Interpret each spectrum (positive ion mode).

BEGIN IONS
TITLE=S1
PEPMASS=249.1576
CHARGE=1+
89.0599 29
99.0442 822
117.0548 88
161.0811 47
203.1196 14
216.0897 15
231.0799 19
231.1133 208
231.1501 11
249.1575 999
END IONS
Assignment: Fragments with one fitting formula: 99.0442 C5H7O2+. Retention time: 3.0 min.

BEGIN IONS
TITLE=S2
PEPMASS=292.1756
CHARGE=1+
83.0858 42 C6H11+
86.0603 177 C4H8NO+
104.0707 999 C4H10NO2+
119.0856 35
122.0815 90 C4H12NO3+
169.0863 50
179.0707 44 C10H11O3+
189.1125 36
197.0813 36
215.0923 45 C10H15O5+
229.1061 66
232.0985 34
246.1118 38
247.1160 62
257.1021 49
260.0933 32
260.1295 47
264.1429 35
274.1078 64
274.1441 49
274.1668 38
275.1398 34
END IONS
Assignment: Best ion formula, uncertain: C13H26NO6+. Retention time: 4.2 min.

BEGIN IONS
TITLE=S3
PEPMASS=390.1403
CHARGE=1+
153.0549 526 C8H9O3+
177.0914 166 C11H13O2+
221.0820 201 C12H13O4+
231.0656 182 C13H11O4+
235.0973 162 C13H15O4+
239.1028 187
249.0764 187 C13H13O5+
263.0921 237 C14H15O5+
281.1017 258 C14H17O6+
291.0868 469 C15H15O6+
291.1231 254
295.0806 190 C14H15O7+
299.1237 999
309.0976 762 C15H17O7+
319.0811 297 C16H15O7+
319.1176 270
327.1057 356
337.0916 612 C16H17O8+
337.1284 401
355.1026 746 C16H19O9+
355.1394 235
373.1101 186
END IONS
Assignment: Likely formula C16H20O10 ([M+NH4]+, ion C16H24NO10+). Retention time: 2.8 min.

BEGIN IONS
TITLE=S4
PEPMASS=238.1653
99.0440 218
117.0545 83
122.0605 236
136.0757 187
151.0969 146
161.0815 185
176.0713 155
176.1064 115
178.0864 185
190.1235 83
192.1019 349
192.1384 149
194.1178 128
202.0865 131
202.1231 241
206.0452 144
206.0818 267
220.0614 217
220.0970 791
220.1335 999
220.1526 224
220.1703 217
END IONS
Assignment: Fragments with one fitting formula: 151.0969 C6H15O4+. Retention time: 2.9 min.

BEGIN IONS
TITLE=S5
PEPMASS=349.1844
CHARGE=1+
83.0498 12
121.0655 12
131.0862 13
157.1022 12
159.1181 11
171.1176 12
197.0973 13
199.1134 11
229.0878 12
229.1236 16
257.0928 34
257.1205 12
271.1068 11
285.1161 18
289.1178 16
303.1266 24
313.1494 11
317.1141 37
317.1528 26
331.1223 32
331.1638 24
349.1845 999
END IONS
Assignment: Best ion formula, uncertain: C14H30NaO8+. Another ion of the same compound would help confirm this. Retention time: 4.0 min.

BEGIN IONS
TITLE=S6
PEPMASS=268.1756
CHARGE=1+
83.0494 33
89.0598 21
101.0598 47 C5H9O2+
117.0547 999 C5H9O3+
127.0755 913 C7H11O2+
133.0860 13
145.0860 15
179.0918 14
233.1387 292 C11H21O5+
251.1127 32
251.1485 32
END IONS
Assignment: Best ion formula, uncertain: C11H26NO6+. A better scan would help confirm this. Retention time: 4.1 min.

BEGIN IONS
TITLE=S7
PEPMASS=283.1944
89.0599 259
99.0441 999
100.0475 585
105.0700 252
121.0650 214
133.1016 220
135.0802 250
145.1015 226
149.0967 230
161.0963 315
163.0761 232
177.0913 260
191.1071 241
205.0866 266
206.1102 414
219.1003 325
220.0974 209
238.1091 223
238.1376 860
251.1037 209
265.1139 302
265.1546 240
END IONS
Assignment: Precursor loses C2H7N to 238.1376. Fragments with one fitting formula: 133.1016 C10H13+, 105.0700 C8H9+. Retention time: 3.4 min.

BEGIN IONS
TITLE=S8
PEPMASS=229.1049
81.0702 28 C6H9+
93.0700 38 C7H9+
95.0493 106 C6H7O+
95.0857 36 C7H11+
99.0442 154 C5H7O2+
107.0857 30 C8H11+
109.0650 61 C7H9O+
123.0807 32 C8H11O+
135.0806 45 C9H11O+
137.0599 29 C8H9O2+
151.0391 31
151.0756 58 C9H11O2+
153.0913 59 C9H13O2+
165.0916 57
169.0869 35 C9H13O3+
169.1222 45
179.0709 31
183.0915 204
193.0866 45
197.0811 32
211.0970 51
229.1052 999 C9H18NaO5+ precursor
END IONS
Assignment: Likely formula C9H18O5 ([M+Na]+, ion C9H18NaO5+). Another ion of the same compound would help confirm this. Retention time: 3.6 min.

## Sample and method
Source given for the study: environmental samples
MS platform: Q Exactive
Run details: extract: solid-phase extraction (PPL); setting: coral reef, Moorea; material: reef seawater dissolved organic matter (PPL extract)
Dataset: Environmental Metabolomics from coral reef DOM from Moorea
